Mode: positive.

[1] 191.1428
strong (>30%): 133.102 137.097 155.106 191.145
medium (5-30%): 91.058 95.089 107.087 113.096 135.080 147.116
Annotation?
Ion formula probably C13H19O+. tR 3.6 min.
Peaks:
- 107.087 C8H11+ (loss of C5H8O)
- 113.096 C7H13O+ (loss of C6H6)
- 133.102 C10H13+ (loss of C3H6O)
- 135.080 C9H11O+ (loss of C4H8)
- 137.097 C9H13O+ (loss of C4H6)
- 147.116 C11H15+ (loss of C2H4O)
- 191.145 C13H19O+ (precursor)

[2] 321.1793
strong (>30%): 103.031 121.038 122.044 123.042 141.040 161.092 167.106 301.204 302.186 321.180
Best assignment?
Ion formula probably C17H25N2O4+. The call may need more than this one scan. tR 3.6 min.

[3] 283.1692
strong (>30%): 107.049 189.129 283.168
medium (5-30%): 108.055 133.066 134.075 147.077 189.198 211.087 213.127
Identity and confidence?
Ion formula probably C19H23O2+. tR 3.6 min.
Peaks:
- 107.049 C7H7O+ (loss of C12H16O)
- 133.066 C9H9O+ (loss of C10H14O)
- 189.129 C13H17O+ (loss of C6H6O)
- 213.127 C15H17O+ (loss of C4H6O)
- 283.168 C19H23O2+ (precursor)

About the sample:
Source: Homo sapiens
Instrument: maXis
Time: Week 8
Material: skin swab, lower back
Method: reverse phase C18, positive ESI, Maxis Impact II
Clinical group: healthy
Data set: Lululemon clothes study
Accession: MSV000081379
